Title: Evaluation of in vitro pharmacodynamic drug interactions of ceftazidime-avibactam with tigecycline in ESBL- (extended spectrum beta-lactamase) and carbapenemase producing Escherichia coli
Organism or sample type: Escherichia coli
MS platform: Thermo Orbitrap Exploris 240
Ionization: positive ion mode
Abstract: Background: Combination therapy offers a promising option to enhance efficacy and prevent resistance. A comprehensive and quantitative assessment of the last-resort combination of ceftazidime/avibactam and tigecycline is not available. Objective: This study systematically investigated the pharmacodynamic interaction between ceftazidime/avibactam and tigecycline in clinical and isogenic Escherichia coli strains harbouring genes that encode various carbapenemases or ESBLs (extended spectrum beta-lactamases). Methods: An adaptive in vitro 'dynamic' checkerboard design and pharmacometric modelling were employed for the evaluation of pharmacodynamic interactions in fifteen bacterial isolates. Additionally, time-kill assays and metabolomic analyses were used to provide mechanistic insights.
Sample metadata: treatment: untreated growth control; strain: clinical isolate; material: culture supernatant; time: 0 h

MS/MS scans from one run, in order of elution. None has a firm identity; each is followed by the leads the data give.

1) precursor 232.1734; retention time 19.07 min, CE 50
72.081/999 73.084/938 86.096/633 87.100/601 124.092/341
Ion formula C11H23N2O3+; adduct and structure open. What was isolated is the M+1 isotope of that ion.

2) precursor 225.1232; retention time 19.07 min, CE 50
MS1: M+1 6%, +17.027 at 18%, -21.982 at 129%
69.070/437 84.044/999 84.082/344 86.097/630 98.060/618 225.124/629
C11H17N2O3+; most likely C11H16N2O3 as [M+H]+. No structure assigned.
Peak formulas, by exact mass: 69.070 C5H9+ | 84.044 C4H6NO+ | 86.097 C5H12N+ | 98.060 C5H8NO+ | 225.124 precursor

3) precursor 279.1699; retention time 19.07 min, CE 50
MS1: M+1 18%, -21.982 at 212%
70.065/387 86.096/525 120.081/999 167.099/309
Likely H-Ile-Phe, CCC(C)C(N)C(=O)NC(Cc1ccccc1)C(=O)O or a close isomer (C15H22N2O3, [M+H]+).
Candidates for C15H22N2O3 [M+H]+, with the chance of each: H-Leu-Phe-OH, CC(C)CC(N)C(=O)NC(Cc1ccccc1)C(=O)O (27%) | H-Ile-Phe, CCC(C)C(N)C(=O)NC(Cc1ccccc1)C(=O)O (6%) | H-Phe-Leu-OH, CC(C)CC(NC(=O)C(N)Cc1ccccc1)C(=O)O (4%) | other (63%)
Peak formulas, by exact mass: 70.065 C4H8N+ | 86.096 C5H12N+ | 120.081 C8H10N+

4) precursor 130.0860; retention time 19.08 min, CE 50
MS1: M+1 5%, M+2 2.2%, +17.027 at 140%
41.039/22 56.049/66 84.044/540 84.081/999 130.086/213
[M+H]+ of C6H11NO2; best candidate, uncertain: Pipecolic acid, O=C(O)C1CCCCN1. Likely class: Carboxylic acids and derivatives.
Candidates for C6H11NO2 [M+H]+, with the chance of each: Pipecolic acid, O=C(O)C1CCCCN1 (70%) | other (30%)
Peak formulas, by exact mass: 56.049 C3H6N+ | 84.044 C4H6NO+ | 84.081 C5H10N+ | 130.086 precursor

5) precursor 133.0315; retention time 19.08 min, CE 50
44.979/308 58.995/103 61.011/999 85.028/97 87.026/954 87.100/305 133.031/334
C5H9O2S+; most likely C5H8O2S as [M+H]+. No structure assigned. The spectrum may be mixed.
Candidates for C5H8O2S [M+H]+, with the chance of each: 3-methylsulfanyloxolan-2-one, CSC1CCOC1=O (19%) | other (81%)
Peak formulas, by exact mass: 44.979 CHS+ | 58.995 C2H3S+ | 61.011 C2H5S+ | 85.028 C4H5O2+ | 87.026 C4H7S+ | 133.031 precursor

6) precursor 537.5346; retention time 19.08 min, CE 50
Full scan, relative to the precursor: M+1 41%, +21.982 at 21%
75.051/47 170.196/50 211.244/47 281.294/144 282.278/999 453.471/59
Tentatively N-[2-(hexadecanoylamino)ethyl]hexadecanamide, CCCCCCCCCCCCCCCC(=O)NCCNC(=O)CCCCCCCCCCCCCCC or a related isomer (C34H68N2O2, [M+H]+). Likely class: Fatty Acyls.
Candidates for C34H68N2O2 [M+H]+, with the chance of each: N-[2-(hexadecanoylamino)ethyl]hexadecanamide, CCCCCCCCCCCCCCCC(=O)NCCNC(=O)CCCCCCCCCCCCCCC (57%) | 2-hexyl-N-[2-(2-hexyldecanoylamino)ethyl]decanamide, CCCCCCCCC(CCCCCC)C(=O)NCCNC(=O)C(CCCCCC)CCCCCCCC (5%) | other (38%)
Peak formulas, by exact mass: 281.294 C18H37N2+ | 282.278 C18H36NO+

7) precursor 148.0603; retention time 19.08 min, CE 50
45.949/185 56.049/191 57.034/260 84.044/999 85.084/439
C5H10NO4+; most likely C5H9NO4 as [M+H]+. No structure assigned. The spectrum may be mixed.
Candidates for C5H9NO4 [M+H]+, with the chance of each: glutamic acid, NC(CCC(=O)O)C(=O)O (43%) | 2-amino-3-(3-hydroxyoxiran-2-yl)propanoic acid, NC(CC1OC1O)C(=O)O (7%) | 4-Hydroxyglutamate semialdehyde, NC(CC(O)C=O)C(=O)O (5%) | 2-Oxo-4-hydroxy-5-aminovalerate, NCC(O)CC(=O)C(=O)O (3%) | other (42%)
Peak formulas, by exact mass: 56.049 C3H6N+ | 57.034 C3H5O+ | 84.044 C4H6NO+

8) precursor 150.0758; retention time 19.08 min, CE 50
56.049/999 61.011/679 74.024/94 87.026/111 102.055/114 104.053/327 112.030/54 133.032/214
C5H12NO4+; most likely C5H11NO4 as [M+H]+. No structure assigned. Some main peaks are unassigned, so the spectrum may be mixed. The spectrum may be mixed.

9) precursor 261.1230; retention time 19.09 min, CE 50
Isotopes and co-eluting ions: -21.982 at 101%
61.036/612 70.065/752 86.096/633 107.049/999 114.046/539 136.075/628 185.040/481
Tentatively cyclo(tyrosyl-prolyl), O=C1NC(Cc2ccc(O)cc2)C(=O)N2CCCC12 or a related isomer (C14H16N2O3, [M+H]+). Likely class: Carboxylic acids and derivatives.
Candidates for C14H16N2O3 [M+H]+, with the chance of each: cyclo(tyrosyl-prolyl), O=C1NC(Cc2ccc(O)cc2)C(=O)N2CCCC12 (61%) | other (39%)
Peak formulas, by exact mass: 70.065 C4H8N+ | 86.096 C5H12N+ | 107.049 C7H7O+ | 114.046 C9H6+• | 136.075 C8H10NO+

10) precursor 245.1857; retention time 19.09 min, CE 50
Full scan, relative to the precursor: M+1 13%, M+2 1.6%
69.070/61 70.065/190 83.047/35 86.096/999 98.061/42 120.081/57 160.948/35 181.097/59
Tentatively H-Leu-Ile-OH, CCC(C)C(NC(=O)C(N)CC(C)C)C(=O)O or a related isomer (C12H24N2O3, [M+H]+). Likely class: Carboxylic acids and derivatives.
Peak formulas, by exact mass: 69.070 C5H9+ | 70.065 C4H8N+ | 86.096 C5H12N+ | 98.061 C5H8NO+ | 120.081 C8H10N+

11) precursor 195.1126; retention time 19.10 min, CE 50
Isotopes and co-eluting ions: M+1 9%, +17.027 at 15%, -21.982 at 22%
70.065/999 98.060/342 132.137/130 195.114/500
C10H15N2O2+; most likely C10H14N2O2 as [M+H]+. No structure assigned.
Candidates for C10H14N2O2 [M+H]+, with the chance of each: O=C1C2CCCN2C(=O)C2CCCN12 (37%) | other (63%)
Peak formulas, by exact mass: 70.065 C4H8N+ | 98.060 C5H8NO+ | 195.114 precursor

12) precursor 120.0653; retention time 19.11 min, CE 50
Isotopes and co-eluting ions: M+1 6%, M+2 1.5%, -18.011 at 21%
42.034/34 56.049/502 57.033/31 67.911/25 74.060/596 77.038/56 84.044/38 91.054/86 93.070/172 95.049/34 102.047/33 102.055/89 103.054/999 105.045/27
Ion formula C4H10NO3+; adduct and structure open.

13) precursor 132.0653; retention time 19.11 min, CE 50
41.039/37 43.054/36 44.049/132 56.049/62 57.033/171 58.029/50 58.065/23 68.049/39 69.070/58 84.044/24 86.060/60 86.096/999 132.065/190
Ion formula C5H10NO3+; adduct and structure open. Some main peaks are unassigned, so the spectrum may be mixed. The spectrum may be mixed.

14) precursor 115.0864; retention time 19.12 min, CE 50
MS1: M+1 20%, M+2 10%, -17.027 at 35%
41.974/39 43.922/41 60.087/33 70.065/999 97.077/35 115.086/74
Neutral losses: CH3NO to 70.065. Low-mass fragments fit 70.065 C4H8N+. Possible markers: 70.065 (proline immonium). Formula: undetermined. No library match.

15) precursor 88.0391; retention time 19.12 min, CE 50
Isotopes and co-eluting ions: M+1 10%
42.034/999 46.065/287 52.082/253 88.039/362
C3H6NO2+; most likely C3H5NO2 as [M+H]+. No structure assigned.
Candidates for C3H5NO2 [M+H]+, with the chance of each: 2-Oxazolidinone, O=C1NCCO1 (32%) | Dehydroalanine, C=C(N)C(=O)O (5%) | other (63%)
Peak formulas, by exact mass: 42.034 C2H4N+ | 88.039 precursor

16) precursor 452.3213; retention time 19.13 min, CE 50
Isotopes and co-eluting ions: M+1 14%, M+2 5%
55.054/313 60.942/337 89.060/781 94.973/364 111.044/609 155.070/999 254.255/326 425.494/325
[M+NH4]+ of C22H42O8; best candidate, uncertain: Bis[2-(2-butoxyethoxy)ethyl] hexandioate, CCCCOCCOCCOC(=O)CCCCC(=O)OCCOCCOCCCC.
Candidates for C22H42O8 [M+NH4]+, with the chance of each: Bis[2-(2-butoxyethoxy)ethyl] hexandioate, CCCCOCCOCCOC(=O)CCCCC(=O)OCCOCCOCCCC (68%) | CCCCCCCCCCCC(=O)OCC(O)C1OCC(OCCO)C1OCCO (7%) | other (25%)
Peak formulas, by exact mass: 55.054 C4H7+ | 89.060 C4H9O2+ | 111.044 C6H7O2+ | 155.070 C8H11O3+

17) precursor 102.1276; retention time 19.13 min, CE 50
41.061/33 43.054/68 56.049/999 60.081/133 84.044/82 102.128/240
C6H16N+; most likely C6H15N as [M+H]+. No structure assigned. The spectrum may be mixed.

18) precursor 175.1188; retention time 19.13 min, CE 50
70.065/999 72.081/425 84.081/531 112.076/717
[M+H]+ of C6H14N4O2, probably Arginine, NC(N)=NCCCC(N)C(=O)O. The spectrum may be mixed.
Candidates for C6H14N4O2 [M+H]+, with the chance of each: Arginine, NC(N)=NCCCC(N)C(=O)O (74%) | other (26%)
Peak formulas, by exact mass: 70.065 C4H8N+ | 72.081 C4H10N+ | 84.081 C5H10N+

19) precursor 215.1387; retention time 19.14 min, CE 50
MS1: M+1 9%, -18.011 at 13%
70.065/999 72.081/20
Likely H-Pro-Val-OH, CC(C)C(NC(=O)C1CCCN1)C(=O)O or a close isomer (C10H18N2O3, [M+H]+). Likely class: Carboxylic acids and derivatives.
Candidates for C10H18N2O3 [M+H]+, with the chance of each: H-Pro-Val-OH, CC(C)C(NC(=O)C1CCCN1)C(=O)O (78%) | other (22%)
Peak formulas, by exact mass: 70.065 C4H8N+

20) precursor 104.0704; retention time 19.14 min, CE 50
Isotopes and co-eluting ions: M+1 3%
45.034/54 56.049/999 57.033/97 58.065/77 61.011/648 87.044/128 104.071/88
C4H10NO2+; most likely C4H9NO2 as [M+H]+. No structure assigned.
Candidates for C4H9NO2 [M+H]+, with the chance of each: (3-aminooxetan-3-yl)methanol, NC1(CO)COC1 (11%) | other (89%)
Peak formulas, by exact mass: 45.034 C2H5O+ | 56.049 C3H6N+ | 57.033 C3H5O+ | 58.065 C3H8N+ | 87.044 C4H7O2+ | 104.071 precursor

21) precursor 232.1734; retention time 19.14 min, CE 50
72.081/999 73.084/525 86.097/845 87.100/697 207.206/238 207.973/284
Tentatively ValylIsoleucine, CCC(C)C(NC(=O)C(N)C(C)C)C(=O)O or a related isomer (C11H22N2O3, [M+H]+). What was isolated is the M+1 isotope of that ion.

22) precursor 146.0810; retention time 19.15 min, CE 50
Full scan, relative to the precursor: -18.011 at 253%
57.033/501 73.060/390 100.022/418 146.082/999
Ion formula C6H12NO3+; adduct and structure open.

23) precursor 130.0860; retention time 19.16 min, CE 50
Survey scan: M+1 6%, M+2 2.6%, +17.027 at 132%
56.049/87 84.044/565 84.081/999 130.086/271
[M+H]+ of C6H11NO2; best candidate, uncertain: Pipecolic acid, O=C(O)C1CCCCN1.
Candidates for C6H11NO2 [M+H]+, with the chance of each: Pipecolic acid, O=C(O)C1CCCCN1 (70%) | other (30%)
Peak formulas, by exact mass: 56.049 C3H6N+ | 84.044 C4H6NO+ | 84.081 C5H10N+ | 130.086 precursor

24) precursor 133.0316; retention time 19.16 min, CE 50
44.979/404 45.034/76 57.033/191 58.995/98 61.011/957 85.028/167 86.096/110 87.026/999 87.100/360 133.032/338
Neutral losses: CH2O2 to 87.026. Low-mass fragments fit 85.028 C4H5O2+, 57.033 C3H5O+, 45.034 C2H5O+. Formula: undetermined. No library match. The spectrum may be mixed.

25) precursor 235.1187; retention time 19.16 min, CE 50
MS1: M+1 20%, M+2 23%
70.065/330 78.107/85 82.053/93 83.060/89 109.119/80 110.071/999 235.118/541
[M+H]+ of C11H14N4O2, probably Cyclo(his-pro), O=C1C(Cc2cnc[nH]2)N=C(O)C2CCCN12. Likely class: Carboxylic acids and derivatives.
Candidates for C11H14N4O2 [M+H]+, with the chance of each: Cyclo(his-pro), O=C1C(Cc2cnc[nH]2)N=C(O)C2CCCN12 (84%) | other (16%)
Peak formulas, by exact mass: 70.065 C4H8N+ pyrrolinium (proline/pyrrolidine immonium) | 83.060 C4H7N2+ from *Cc1cnc[nH]1 | 110.071 C5H8N3+ histidine immonium | 235.118 precursor

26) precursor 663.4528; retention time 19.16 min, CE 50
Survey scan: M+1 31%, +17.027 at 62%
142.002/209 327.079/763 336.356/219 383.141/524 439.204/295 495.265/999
Tentatively Tris(2,4-di-tert-butylphenyl)phosphate, CC(C)(C)c1ccc(OP(=O)(Oc2ccc(C(C)(C)C)cc2C(C)(C)C)Oc2ccc(C(C)(C)C)cc2C(C)(C)C)c(C(C)(C)C)c1 or a related isomer (C42H63O4P, [M+H]+). Likely class: Organic phosphoric acids and derivatives. This scan alone may not settle the call.
Candidates for C42H63O4P [M+H]+, with the chance of each: Tris(2,4-di-tert-butylphenyl)phosphate, CC(C)(C)c1ccc(OP(=O)(Oc2ccc(C(C)(C)C)cc2C(C)(C)C)Oc2ccc(C(C)(C)C)cc2C(C)(C)C)c(C(C)(C)C)c1 (26%) | tris[2-(2,4,4-trimethylpentan-2-yl)phenyl] phosphate, CC(C)(C)CC(C)(C)c1ccccc1OP(=O)(Oc1ccccc1C(C)(C)CC(C)(C)C)Oc1ccccc1C(C)(C)CC(C)(C)C (4%) | other (70%)
Peak formulas, by exact mass: 383.141 C22H24O4P+ | 439.204 C26H32O4P+ | 495.265 C30H40O4P+

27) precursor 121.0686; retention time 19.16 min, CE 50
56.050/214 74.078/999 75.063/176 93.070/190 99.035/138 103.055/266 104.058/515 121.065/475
Ion formula C4H10NO3+; adduct and structure open. What was isolated is the M+1 isotope of that ion. The spectrum may be mixed.

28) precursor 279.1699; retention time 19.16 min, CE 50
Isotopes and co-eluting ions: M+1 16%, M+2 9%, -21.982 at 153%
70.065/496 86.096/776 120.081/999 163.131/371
C15H23N2O3+; most likely C15H22N2O3 as [M+H]+. No structure assigned. Likely class: Carboxylic acids and derivatives.
Candidates for C15H22N2O3 [M+H]+, with the chance of each: H-Leu-Phe-OH, CC(C)CC(N)C(=O)NC(Cc1ccccc1)C(=O)O (29%) | other (71%)
Peak formulas, by exact mass: 70.065 C4H8N+ | 86.096 C5H12N+ | 120.081 C8H10N+

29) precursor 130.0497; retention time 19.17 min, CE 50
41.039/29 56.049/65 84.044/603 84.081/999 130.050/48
Ion formula C5H8NO3+; adduct and structure open. Some main peaks are unassigned, so the spectrum may be mixed. The spectrum may be mixed.
